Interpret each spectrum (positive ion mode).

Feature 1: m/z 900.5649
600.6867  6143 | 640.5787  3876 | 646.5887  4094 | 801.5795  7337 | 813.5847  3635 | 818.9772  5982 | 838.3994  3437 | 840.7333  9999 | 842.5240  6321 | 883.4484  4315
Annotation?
Tentative composition C47H83NO13P+. This ion alone may not settle the call. Much of the strong signal is not assigned to this ion. Eluted at 845 s.

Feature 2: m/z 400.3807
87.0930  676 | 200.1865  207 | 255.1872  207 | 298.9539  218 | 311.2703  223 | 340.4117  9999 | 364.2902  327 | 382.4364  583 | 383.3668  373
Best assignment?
Tentative composition C24H50NO3+. Much of the strong signal is not assigned to this ion. Eluted at 878 s.

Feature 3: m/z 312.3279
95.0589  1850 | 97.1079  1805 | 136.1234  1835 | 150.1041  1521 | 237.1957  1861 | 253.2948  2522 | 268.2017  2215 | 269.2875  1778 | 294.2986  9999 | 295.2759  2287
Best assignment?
Tentative composition C20H42NO+. A better scan would help confirm this. Much of the strong signal is not assigned to this ion. Eluted at 832 s.

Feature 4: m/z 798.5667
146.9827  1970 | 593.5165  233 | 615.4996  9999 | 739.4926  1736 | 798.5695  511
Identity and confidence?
C42H82NNaO9P+; most likely C42H82NO9P as [M+Na]+. No structure assigned. Eluted at 863 s.
Peaks:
- 146.9827 C2H5NaO4P+
- 739.4926 C39H73NaO9P+ loss of C3H9N
- 798.5695 precursor

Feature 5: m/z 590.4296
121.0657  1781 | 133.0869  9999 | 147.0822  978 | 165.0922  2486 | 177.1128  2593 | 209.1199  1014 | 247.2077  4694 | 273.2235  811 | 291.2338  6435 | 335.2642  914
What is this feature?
Tentatively CCCCCCCCCc1ccc(OCCOCCOCCOCCOCCOCCOCCOCCO)cc1 or a related isomer (C31H56O9, [M+NH4]+). Eluted at 874 s.
Chance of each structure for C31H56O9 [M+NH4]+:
- CCCCCCCCCc1ccc(OCCOCCOCCOCCOCCOCCOCCOCCO)cc1 0.33
- CCC(C)CCC(CC)c1ccc(OCCOCCOCCOCCOCCOCCOCCOCCO)cc1 0.04
- CCCCCCC(C)(C)c1ccc(OCCOCCOCCOCCOCCOCCOCCOCCO)cc1 0.04
- CCCCC(CCCC)c1ccc(OCCOCCOCCOCCOCCOCCOCCOCCO)cc1 0.03
- not listed 0.56
Peaks:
- 121.0657 C8H9O+
- 147.0822 C10H11O+
- 165.0922 C10H13O2+
- 247.2077 C17H27O+
- 273.2235 C19H29O+
- 291.2338 C19H31O2+

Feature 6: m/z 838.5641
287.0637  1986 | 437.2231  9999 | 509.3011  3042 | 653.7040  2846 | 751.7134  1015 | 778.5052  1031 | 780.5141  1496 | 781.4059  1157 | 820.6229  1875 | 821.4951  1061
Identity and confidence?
Tentative composition C46H81NO10P+. Eluted at 832 s.
Peaks:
- 437.2231 C26H31NO5+•
- 778.5052 C43H73NO9P+ loss of C3H8O

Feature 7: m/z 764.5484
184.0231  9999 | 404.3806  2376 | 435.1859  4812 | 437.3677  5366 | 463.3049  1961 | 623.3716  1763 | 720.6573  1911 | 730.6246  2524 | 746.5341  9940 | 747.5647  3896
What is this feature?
Tentative composition C40H79NO10P+. A better scan would help confirm this. Eluted at 843 s.

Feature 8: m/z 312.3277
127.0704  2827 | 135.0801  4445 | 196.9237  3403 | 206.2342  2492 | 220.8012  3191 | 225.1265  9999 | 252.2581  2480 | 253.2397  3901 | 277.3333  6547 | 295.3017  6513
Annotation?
Tentative composition C20H42NO+. Much of the strong signal is not assigned to this ion. Eluted at 858 s.

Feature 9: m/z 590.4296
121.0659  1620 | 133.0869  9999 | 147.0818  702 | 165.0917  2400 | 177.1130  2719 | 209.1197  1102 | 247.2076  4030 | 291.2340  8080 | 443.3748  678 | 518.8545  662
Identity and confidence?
Tentatively CCCCCCCCCc1ccc(OCCOCCOCCOCCOCCOCCOCCOCCO)cc1 or a related isomer (C31H56O9, [M+NH4]+). Eluted at 838 s.
Chance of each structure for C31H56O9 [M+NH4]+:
- CCCCCCCCCc1ccc(OCCOCCOCCOCCOCCOCCOCCOCCO)cc1 0.34
- CCC(C)CCC(CC)c1ccc(OCCOCCOCCOCCOCCOCCOCCOCCO)cc1 0.04
- CCCCCCC(C)(C)c1ccc(OCCOCCOCCOCCOCCOCCOCCOCCO)cc1 0.04
- CCCCC(CCCC)c1ccc(OCCOCCOCCOCCOCCOCCOCCOCCO)cc1 0.03
- not listed 0.55
Peaks:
- 121.0659 C8H9O+
- 147.0818 C10H11O+
- 165.0917 C10H13O2+
- 247.2076 C17H27O+
- 291.2340 C19H31O2+
- 443.3748 C26H51O5+

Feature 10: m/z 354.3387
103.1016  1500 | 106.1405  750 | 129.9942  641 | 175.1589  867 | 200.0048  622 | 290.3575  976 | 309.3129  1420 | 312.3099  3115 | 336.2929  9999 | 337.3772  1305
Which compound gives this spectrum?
Tentative composition C22H44NO2+. A better scan would help confirm this. Much of the strong signal is not assigned to this ion. Eluted at 851 s.

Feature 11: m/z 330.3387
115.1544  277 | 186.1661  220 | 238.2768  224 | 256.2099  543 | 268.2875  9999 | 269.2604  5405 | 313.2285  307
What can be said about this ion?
Tentative composition C20H44NO2+. Much of the strong signal is not assigned to this ion. Eluted at 852 s.

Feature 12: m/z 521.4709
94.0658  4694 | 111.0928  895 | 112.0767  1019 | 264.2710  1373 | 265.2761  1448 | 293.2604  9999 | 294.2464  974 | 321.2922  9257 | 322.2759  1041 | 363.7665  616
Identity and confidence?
Candidate ion formulas, none certain: C32H61N2O3+ (65% of fragment height). The first would be C32H60N2O3 as [M+H]+. Under C32H61N2O3+: fragments: 322.2759 C20H36NO2+, 321.2922 C20H37N2O+, 293.2604 C18H33N2O+, 264.2710 C18H34N+, 112.0767 C6H10NO+, 111.0928 C6H11N2+, 94.0658 C6H8N+. Eluted at 876 s.

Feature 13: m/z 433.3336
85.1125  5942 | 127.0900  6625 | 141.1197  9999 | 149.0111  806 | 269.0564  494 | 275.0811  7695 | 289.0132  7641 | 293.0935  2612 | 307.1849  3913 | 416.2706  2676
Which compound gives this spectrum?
Tentative composition C27H45O4+. A better scan would help confirm this. Much of the strong signal is not assigned to this ion. Eluted at 879 s.

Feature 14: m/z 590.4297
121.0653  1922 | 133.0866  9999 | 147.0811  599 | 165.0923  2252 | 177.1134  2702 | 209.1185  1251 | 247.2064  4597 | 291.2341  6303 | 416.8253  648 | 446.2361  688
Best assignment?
Tentatively CCCCCCCCCc1ccc(OCCOCCOCCOCCOCCOCCOCCOCCO)cc1 or a related isomer (C31H56O9, [M+NH4]+). Eluted at 813 s.
Chance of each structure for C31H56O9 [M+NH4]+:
- CCCCCCCCCc1ccc(OCCOCCOCCOCCOCCOCCOCCOCCO)cc1 0.34
- CCC(C)CCC(CC)c1ccc(OCCOCCOCCOCCOCCOCCOCCOCCO)cc1 0.04
- CCCCCCC(C)(C)c1ccc(OCCOCCOCCOCCOCCOCCOCCOCCO)cc1 0.04
- CCCCC(CCCC)c1ccc(OCCOCCOCCOCCOCCOCCOCCOCCO)cc1 0.03
- not listed 0.55
Peaks:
- 121.0653 C8H9O+
- 147.0811 C10H11O+
- 165.0923 C10H13O2+
- 209.1185 C12H17O3+
- 247.2064 C17H27O+
- 291.2341 C19H31O2+

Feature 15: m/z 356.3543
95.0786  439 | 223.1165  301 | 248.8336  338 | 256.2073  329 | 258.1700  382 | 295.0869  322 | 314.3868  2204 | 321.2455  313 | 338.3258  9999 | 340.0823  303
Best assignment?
Tentative composition C22H46NO2+. Much of the strong signal is not assigned to this ion. Eluted at 844 s.

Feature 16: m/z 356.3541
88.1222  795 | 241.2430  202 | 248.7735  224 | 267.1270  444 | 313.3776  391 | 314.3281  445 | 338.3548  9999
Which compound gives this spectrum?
Composition C22H46NO2+; not identified further. A better scan would help confirm this. Much of the strong signal is not assigned to this ion. Eluted at 885 s.

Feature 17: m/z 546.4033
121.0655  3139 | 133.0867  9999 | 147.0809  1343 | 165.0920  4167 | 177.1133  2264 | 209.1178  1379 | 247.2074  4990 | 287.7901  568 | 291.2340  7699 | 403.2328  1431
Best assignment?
Tentatively CCCCCCCCCc1ccc(OCCOCCOCCOCCOCCOCCOCCO)cc1 or a related isomer (C29H52O8, [M+NH4]+). Eluted at 855 s.
Chance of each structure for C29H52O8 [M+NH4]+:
- CCCCCCCCCc1ccc(OCCOCCOCCOCCOCCOCCOCCO)cc1 0.21
- CCCCCCC(C)(C)c1ccc(OCCOCCOCCOCCOCCOCCOCCO)cc1 0.17
- not listed 0.62
Peaks:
- 121.0655 C8H9O+
- 147.0809 C10H11O+
- 165.0920 C10H13O2+
- 209.1178 C12H17O3+
- 247.2074 C17H27O+
- 291.2340 C19H31O2+

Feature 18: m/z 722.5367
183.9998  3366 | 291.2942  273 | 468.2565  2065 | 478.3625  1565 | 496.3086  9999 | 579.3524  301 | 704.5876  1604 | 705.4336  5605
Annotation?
Tentative composition C38H77NO9P+. A better scan would help confirm this. Much of the strong signal is not assigned to this ion. Eluted at 824 s.

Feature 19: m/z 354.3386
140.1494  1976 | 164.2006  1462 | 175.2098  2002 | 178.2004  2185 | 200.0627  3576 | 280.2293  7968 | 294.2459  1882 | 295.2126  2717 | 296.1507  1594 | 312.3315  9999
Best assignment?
Tentative composition C22H44NO2+. Much of the strong signal is not assigned to this ion. Eluted at 830 s.

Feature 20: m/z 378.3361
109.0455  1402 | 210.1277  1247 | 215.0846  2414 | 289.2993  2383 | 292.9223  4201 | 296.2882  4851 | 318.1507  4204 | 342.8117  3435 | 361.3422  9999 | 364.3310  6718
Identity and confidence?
Tentative composition C22H45NNaO2+. This ion alone may not settle the call. Much of the strong signal is not assigned to this ion. Eluted at 826 s.

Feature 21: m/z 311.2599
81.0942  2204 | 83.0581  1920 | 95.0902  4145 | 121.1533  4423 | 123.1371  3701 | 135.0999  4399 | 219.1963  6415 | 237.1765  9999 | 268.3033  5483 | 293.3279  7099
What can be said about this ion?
Composition C19H35O3+; not identified further. A better scan would help confirm this. Much of the strong signal is not assigned to this ion. Eluted at 835 s.

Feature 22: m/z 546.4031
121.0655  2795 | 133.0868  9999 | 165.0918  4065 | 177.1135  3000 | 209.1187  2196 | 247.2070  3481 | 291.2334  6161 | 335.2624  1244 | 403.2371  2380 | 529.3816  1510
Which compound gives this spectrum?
Tentatively CCCCCCCCCc1ccc(OCCOCCOCCOCCOCCOCCOCCO)cc1 or a related isomer (C29H52O8, [M+NH4]+). Eluted at 827 s.
Chance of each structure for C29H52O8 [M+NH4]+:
- CCCCCCCCCc1ccc(OCCOCCOCCOCCOCCOCCOCCO)cc1 0.21
- CCCCCCC(C)(C)c1ccc(OCCOCCOCCOCCOCCOCCOCCO)cc1 0.17
- not listed 0.62
Peaks:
- 121.0655 C8H9O+
- 165.0918 C10H13O2+
- 209.1187 C12H17O3+
- 247.2070 C17H27O+
- 291.2334 C19H31O2+

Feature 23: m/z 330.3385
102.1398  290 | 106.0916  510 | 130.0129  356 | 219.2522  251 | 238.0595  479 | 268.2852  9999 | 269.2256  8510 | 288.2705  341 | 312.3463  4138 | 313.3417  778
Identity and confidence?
Tentative composition C20H44NO2+. Much of the strong signal is not assigned to this ion. Eluted at 821 s.

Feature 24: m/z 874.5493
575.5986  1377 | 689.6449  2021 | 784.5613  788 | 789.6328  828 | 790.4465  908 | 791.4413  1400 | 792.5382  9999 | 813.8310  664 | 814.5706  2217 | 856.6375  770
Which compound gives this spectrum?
Tentative composition C45H81NO13P+. This ion alone may not settle the call. Eluted at 833 s.

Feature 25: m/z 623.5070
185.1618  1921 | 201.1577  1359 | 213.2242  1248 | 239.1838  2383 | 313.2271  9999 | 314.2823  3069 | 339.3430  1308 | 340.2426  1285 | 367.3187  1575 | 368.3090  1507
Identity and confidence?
Tentative composition C41H67O4+. A better scan would help confirm this. Much of the strong signal is not assigned to this ion. Eluted at 884 s.

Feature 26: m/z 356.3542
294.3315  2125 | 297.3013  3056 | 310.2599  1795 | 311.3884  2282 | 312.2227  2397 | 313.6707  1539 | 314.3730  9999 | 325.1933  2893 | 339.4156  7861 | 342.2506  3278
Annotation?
Tentative composition C22H46NO2+. Much of the strong signal is not assigned to this ion. Eluted at 813 s.

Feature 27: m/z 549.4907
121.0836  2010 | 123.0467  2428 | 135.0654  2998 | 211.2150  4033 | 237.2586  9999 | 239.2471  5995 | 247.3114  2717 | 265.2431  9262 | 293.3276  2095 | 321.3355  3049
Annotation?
Tentative composition C35H65O4+. Much of the strong signal is not assigned to this ion. Eluted at 880 s.

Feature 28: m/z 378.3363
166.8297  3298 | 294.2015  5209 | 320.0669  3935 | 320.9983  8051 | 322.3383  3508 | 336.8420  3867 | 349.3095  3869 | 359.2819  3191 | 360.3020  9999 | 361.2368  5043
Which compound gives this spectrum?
Tentative composition C22H45NNaO2+. This ion alone may not settle the call. Much of the strong signal is not assigned to this ion. Eluted at 878 s.

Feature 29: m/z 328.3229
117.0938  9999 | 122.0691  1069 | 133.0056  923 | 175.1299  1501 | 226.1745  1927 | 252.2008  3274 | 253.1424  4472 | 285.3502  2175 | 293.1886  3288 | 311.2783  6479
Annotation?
Tentative composition C20H42NO2+. Much of the strong signal is not assigned to this ion. Eluted at 842 s.

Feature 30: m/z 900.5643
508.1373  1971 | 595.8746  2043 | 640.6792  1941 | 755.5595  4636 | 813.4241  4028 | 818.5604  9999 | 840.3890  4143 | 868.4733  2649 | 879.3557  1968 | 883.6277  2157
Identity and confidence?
Tentative composition C47H83NO13P+. A better scan would help confirm this. Much of the strong signal is not assigned to this ion. Eluted at 881 s.

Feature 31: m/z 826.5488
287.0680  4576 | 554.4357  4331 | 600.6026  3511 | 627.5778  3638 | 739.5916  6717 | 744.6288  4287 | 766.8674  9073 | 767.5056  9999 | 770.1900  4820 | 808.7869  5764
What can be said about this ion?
Tentative composition C41H81NO13P+. This ion alone may not settle the call. Eluted at 884 s.

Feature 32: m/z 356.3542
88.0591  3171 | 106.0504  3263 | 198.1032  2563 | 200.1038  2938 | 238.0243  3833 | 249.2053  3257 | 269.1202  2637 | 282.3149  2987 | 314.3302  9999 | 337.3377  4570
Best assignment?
Tentative composition C22H46NO2+. Eluted at 865 s.

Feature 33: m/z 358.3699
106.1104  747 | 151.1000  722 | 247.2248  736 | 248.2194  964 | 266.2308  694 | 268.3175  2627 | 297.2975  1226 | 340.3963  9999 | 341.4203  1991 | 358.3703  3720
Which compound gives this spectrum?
Tentative composition C22H48NO2+. A better scan would help confirm this. Eluted at 839 s.

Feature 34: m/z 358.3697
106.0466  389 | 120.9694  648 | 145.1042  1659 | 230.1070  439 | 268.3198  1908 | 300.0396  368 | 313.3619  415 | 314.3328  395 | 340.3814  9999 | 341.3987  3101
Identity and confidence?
Tentative composition C22H48NO2+. Eluted at 880 s.

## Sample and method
Species: Homo sapiens
MS platform: LTQ Orbitrap Velos
Preparation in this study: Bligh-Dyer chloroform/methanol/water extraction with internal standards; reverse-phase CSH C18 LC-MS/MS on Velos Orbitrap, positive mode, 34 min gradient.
This injection: time: 48 h; treatment: viral protein M plasmid; material: cells; strain: HEK293T
Project: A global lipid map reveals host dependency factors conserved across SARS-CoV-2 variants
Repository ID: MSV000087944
